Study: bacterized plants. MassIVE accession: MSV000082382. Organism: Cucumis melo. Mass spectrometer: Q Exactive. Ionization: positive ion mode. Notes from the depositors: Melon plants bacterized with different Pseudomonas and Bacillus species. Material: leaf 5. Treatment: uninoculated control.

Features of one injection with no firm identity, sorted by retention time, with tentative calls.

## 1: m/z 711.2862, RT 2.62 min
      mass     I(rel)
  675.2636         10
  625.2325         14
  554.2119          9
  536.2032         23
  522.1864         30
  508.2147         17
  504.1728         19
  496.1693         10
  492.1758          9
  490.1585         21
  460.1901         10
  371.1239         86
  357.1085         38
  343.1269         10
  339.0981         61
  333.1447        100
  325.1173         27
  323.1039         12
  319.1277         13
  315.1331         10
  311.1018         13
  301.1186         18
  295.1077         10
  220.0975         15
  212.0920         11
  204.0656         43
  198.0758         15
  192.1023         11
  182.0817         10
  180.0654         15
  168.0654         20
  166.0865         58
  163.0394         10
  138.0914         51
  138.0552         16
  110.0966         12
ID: Losses from the precursor: 2 H2O to 675.2636. Low-mass fragments fit 168.0654 C8H10NO3+, 138.0914 C8H12NO+, 138.0552 C7H8NO2+, 110.0966 C7H12N+.

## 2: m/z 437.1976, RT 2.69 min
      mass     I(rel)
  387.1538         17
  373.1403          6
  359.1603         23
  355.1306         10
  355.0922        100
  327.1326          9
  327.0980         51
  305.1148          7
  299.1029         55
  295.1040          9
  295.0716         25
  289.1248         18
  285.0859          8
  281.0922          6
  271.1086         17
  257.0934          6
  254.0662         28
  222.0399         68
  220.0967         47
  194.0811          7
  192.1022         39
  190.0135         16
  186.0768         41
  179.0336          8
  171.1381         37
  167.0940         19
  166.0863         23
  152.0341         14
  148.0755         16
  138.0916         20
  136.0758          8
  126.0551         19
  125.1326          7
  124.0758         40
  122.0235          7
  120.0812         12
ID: Low-mass fragments fit 171.1381 C10H19O2+, 138.0916 C8H12NO+, 136.0758 C8H10NO+, 126.0551 C6H8NO2+, 125.1326 C9H17+, 124.0758 C7H10NO+, 120.0812 C8H10N+.

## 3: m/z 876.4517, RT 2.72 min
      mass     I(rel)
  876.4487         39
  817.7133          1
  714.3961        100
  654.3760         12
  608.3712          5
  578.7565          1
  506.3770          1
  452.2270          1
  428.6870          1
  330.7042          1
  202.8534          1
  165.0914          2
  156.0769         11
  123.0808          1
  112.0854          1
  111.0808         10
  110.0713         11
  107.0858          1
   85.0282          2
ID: Losses from the precursor: C6H10O5 to 714.3961. Low-mass fragments fit 156.0769 C6H10N3O2+, 111.0808 C7H11O+, 110.0713 C5H8N3+.

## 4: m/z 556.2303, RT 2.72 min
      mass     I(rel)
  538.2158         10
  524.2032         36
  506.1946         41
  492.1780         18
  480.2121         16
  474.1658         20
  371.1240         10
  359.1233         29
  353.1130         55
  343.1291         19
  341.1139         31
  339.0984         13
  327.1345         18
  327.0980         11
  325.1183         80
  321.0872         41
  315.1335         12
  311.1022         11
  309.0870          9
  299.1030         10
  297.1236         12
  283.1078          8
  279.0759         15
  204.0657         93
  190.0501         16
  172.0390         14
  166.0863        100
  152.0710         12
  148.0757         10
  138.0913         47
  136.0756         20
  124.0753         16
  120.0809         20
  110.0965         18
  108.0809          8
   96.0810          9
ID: Likely formula C28H33N3O9 ([M+H]+, ion C28H34N3O9+).
Peak formulas, by exact mass: 96.0810 C6H10N+; 108.0809 C7H10N+; 110.0965 C7H12N+; 120.0809 C8H10N+; 124.0753 C7H10NO+; 136.0756 C8H10NO+; 138.0913 C8H12NO+; 148.0757 C9H10NO+; 152.0710 C8H10NO2+; 166.0863 C9H12NO2+; 172.0390 C10H6NO2+; 190.0501 C10H8NO3+; 204.0657 C11H10NO3+; 279.0759 C16H11N2O3+; 283.1078 C16H15N2O3+; 297.1236 C17H17N2O3+; 299.1030 C16H15N2O4+; 309.0870 C17H13N2O4+; 311.1022 C17H15N2O4+; 315.1335 C17H19N2O4+; 321.0872 C18H13N2O4+; 325.1183 C18H17N2O4+; 327.0980 C17H15N2O5+; 327.1345 C18H19N2O4+; 339.0984 C18H15N2O5+; 341.1139 C18H17N2O5+; 343.1291 C18H19N2O5+; 353.1130 C19H17N2O5+; 359.1233 C18H19N2O6+; 371.1240 C19H19N2O6+; 474.1658 C26H24N3O6+; 480.2121 C26H30N3O6+; 524.2032 C27H30N3O8+

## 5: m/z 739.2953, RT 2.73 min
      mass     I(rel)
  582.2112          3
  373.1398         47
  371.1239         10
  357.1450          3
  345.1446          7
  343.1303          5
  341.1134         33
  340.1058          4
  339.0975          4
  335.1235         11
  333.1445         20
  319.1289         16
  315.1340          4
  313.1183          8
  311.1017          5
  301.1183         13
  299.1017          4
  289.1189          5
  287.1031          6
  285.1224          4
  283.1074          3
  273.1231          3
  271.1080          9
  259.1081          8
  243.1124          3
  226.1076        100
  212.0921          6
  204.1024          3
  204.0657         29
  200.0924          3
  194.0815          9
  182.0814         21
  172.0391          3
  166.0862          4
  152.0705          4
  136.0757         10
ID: Formula candidates: C34H47N2O16+ (100% of fragment height). Low-mass fragments fit 136.0757 C8H10NO+.

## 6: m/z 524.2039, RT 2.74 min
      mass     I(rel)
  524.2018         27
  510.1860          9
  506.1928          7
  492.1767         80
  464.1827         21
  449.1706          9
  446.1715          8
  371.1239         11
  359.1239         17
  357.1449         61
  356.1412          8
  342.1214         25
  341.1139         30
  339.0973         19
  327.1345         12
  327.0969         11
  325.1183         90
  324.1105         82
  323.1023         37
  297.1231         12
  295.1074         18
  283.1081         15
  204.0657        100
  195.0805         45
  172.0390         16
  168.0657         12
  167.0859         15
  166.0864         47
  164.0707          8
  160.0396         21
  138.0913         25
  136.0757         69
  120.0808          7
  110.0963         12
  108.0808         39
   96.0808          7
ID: Likely formula C27H29N3O8 ([M+H]+, ion C27H30N3O8+). This scan alone may not settle the call.
Peak formulas, by exact mass: 96.0808 C6H10N+; 108.0808 C7H10N+; 110.0963 C7H12N+; 120.0808 C8H10N+; 136.0757 C8H10NO+; 138.0913 C8H12NO+; 160.0396 C9H6NO2+; 164.0707 C9H10NO2+; 166.0864 C9H12NO2+; 167.0859 C13H11+; 168.0657 C8H10NO3+; 172.0390 C10H6NO2+; 195.0805 C14H11O+; 204.0657 C11H10NO3+; 283.1081 C16H15N2O3+; 295.1074 C17H15N2O3+; 297.1231 C17H17N2O3+; 323.1023 C18H15N2O4+; 324.1105 C18H16N2O4+•; 325.1183 C18H17N2O4+; 327.0969 C17H15N2O5+; 327.1345 C18H19N2O4+; 339.0973 C18H15N2O5+; 341.1139 C18H17N2O5+; 342.1214 C18H18N2O5+•; 357.1449 C19H21N2O5+; 359.1239 C18H19N2O6+; 371.1239 C19H19N2O6+; 446.1715 C25H24N3O5+; 449.1706 C25H25N2O6+; 464.1827 C25H26N3O6+; 492.1767 C26H26N3O7+; 506.1928 C27H28N3O7+; 510.1860 C26H28N3O8+; 524.2018 precursor

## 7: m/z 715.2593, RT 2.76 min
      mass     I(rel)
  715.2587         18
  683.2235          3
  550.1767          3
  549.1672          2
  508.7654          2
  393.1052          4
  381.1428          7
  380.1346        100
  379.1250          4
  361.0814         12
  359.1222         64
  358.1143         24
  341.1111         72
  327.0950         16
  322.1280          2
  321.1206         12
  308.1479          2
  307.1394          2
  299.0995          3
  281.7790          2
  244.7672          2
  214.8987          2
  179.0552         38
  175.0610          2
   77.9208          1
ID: Tentative composition C35H40N4NaO11+.
Peak formulas, by exact mass: 179.0552 C6H11O6+; 341.1111 C16H18N2NaO5+; 358.1143 C15H20NO9+; 359.1222 C16H20N2NaO6+; 361.0814 C20H13N2O5+; 380.1346 C18H22NO8+; 381.1428 C19H22N2NaO5+; 715.2587 precursor

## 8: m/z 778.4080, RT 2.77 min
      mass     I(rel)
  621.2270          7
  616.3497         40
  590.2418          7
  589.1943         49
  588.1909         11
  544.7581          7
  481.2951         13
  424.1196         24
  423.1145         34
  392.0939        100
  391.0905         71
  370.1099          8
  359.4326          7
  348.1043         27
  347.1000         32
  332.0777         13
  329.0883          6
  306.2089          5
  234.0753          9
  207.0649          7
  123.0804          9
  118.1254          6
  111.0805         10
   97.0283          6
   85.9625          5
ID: Low-mass fragments fit 123.0804 C8H11O+, 111.0805 C7H11O+, 97.0283 C5H5O2+.
